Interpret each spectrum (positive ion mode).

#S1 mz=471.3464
57.9670 (3) / 64.8948 (4) / 81.0700 (5) = C6H9+ / 95.0854 (9) = C7H11+ /
107.0858 (6) = C8H11+ / 109.1012 (5) = C8H13+ / 121.1012 (5) = C9H13+ / 133.1001 (4) /
135.1170 (9) = C10H15+ / 148.8297 (5) / 172.0273 (4) / 175.1486 (11) = C13H19+ /
189.1641 (9) = C14H21+ / 217.1602 (6) / 234.8807 (4) / 235.1695 (11) = C15H23O2+ /
471.3470 (100) = C30H47O4+ (precursor)
Call: Tentatively enoxolone, CC1(C(=O)O)CCC2(C)CCC3(C)C(=CC(=O)C4C5(C)CCC(O)C(C)(C)C5CCC43C)C2C1 or a related isomer (C30H46O4, [M+H]+). Class: Prenol lipids. Retention 5.6 min.
Ranked candidates for C30H46O4 [M+H]+: enoxolone, CC1(C(=O)O)CCC2(C)CCC3(C)C(=CC(=O)C4C5(C)CCC(O)C(C)(C)C5CCC43C)C2C1 0.34 | Obtusilin, CC1CCC2(C(=O)O)CCC3(C)C(=CC(=O)C4C5(C)CCC(O)C(C)(C)C5CCC43C)C2C1C 0.05 | CC1(C)CCC2(C(=O)O)CCC3(C)C(=CC(=O)C4C5(C)CCC(O)C(C)(C)C5CCC43C)C2C1 0.04 | CC1(OC=O)CCC2(C)CCC3(C)C(=CC(=O)C4C5(C)CCC(O)C(C)(C)C5CCC43C)C2C1 0.03 | other 0.54

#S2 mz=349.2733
60.0552 (5) / 123.0807 (13) = C8H11O+ / 139.9612 (5) / 179.1433 (79) = C12H19O+ /
293.2120 (9) = C18H29O3+ loss of C4H8 / 298.0235 (5) / 349.2736 (100) = C22H37O3+ (precursor)
Call: Tentatively 12,15-Epoxy-13,14-dimethyleicosa-10,12,14-trienoic acid, CCCCCc1oc(C=CCCCCCCCCC(=O)O)c(C)c1C or a related isomer (C22H36O3, [M+H]+). Retention 6.5 min.
Ranked candidates for C22H36O3 [M+H]+: 12,15-Epoxy-13,14-dimethyleicosa-10,12,14-trienoic acid, CCCCCc1oc(C=CCCCCCCCCC(=O)O)c(C)c1C 0.21 | other 0.79

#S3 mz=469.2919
57.0340 (5) = C3H5O+ / 62.9454 (5) / 74.8958 (5) / 94.0086 (6) /
98.9842 (45) = H4O4P+ / 155.0103 (100) = C3H8O5P+ / 173.0212 (16) = C3H10O6P+ / 188.0712 (9) /
249.2806 (8) / 401.2970 (6) / 446.2217 (12)
Call: A weak lead: LPG O-16:1, C22H45O8P, [M+H]+. Retention 5.8 min.

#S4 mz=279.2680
50.9135 (7) / 57.0704 (9) = C4H9+ / 67.0546 (16) = C5H7+ / 69.0339 (9) = C4H5O+ /
69.0703 (9) = C5H9+ / 71.0861 (11) = C5H11+ / 79.0544 (16) = C6H7+ / 81.0701 (18) = C6H9+ /
83.0492 (14) = C5H7O+ / 85.1014 (14) = C6H13+ / 93.0696 (9) = C7H9+ / 95.0856 (24) = C7H11+ /
107.0854 (11) = C8H11+ / 149.0233 (31) / 192.9120 (8) / 195.1510 (7) /
279.2682 (100) = C19H35O+ (precursor)
Call: The ion is C19H35O+. Retention 6.8 min.
Ranked candidates for C19H34O [M+H]+: nonadec-1-yn-4-one, C#CCC(=O)CCCCCCCCCCCCCCC 0.07 | C#CC(O)C=CCCCCCCCCCCCCCC (in silico) 0.05 | other 0.88

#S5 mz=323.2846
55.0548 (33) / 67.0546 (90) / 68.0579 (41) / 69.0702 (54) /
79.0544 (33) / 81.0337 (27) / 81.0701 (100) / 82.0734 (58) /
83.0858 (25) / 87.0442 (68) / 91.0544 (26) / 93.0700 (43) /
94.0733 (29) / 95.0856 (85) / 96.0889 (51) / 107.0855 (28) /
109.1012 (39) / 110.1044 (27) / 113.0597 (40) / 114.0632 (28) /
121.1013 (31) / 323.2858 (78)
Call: Fragments with one fitting formula: 121.1013 C9H13+, 113.0597 C6H9O2+, 109.1012 C8H13+, 107.0855 C8H11+, 95.0856 C7H11+, 93.0700 C7H9+, 91.0544 C7H7+, 87.0442 C4H7O2+, 83.0858 C6H11+, 81.0701 C6H9+, 81.0337 C5H5O+, 79.0544 C6H7+, 69.0702 C5H9+, 67.0546 C5H7+, 55.0548 C4H7+. Often a marker: 91.0544 (benzyl or tropylium); isomers are possible. Retention 6.1 min.

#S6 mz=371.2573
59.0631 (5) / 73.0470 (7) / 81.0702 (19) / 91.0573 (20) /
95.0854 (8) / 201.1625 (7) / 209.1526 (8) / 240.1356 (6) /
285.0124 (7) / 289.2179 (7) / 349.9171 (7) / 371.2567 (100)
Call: The ion is C24H35O3+. A better scan would help confirm this. Retention 5.7 min.

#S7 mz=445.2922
57.0254 (5) / 83.0107 (12) = C2H4NaO2+ / 149.1321 (7) = C11H17+ / 178.0981 (7) = C11H14O2+• /
385.2739 (13) = C25H37O3+ loss of H5NaO2 / 406.8173 (8) / 425.7359 (7) / 445.2917 (100) = C25H42NaO5+ (precursor)
Call: Ion C25H42NaO5+, likely [M+Na]+ of C25H42O5; structure open. This ion alone may not settle the call. Retention 6.9 min.

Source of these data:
Source: Homo sapiens
Instrument: Q Exactive
Clinical group: rheumatoid arthritis
Time: day 0 of diet
Material: feces
Treatment: Rox diet
Project: Pilot Data - Human Rheumatoid arthritis
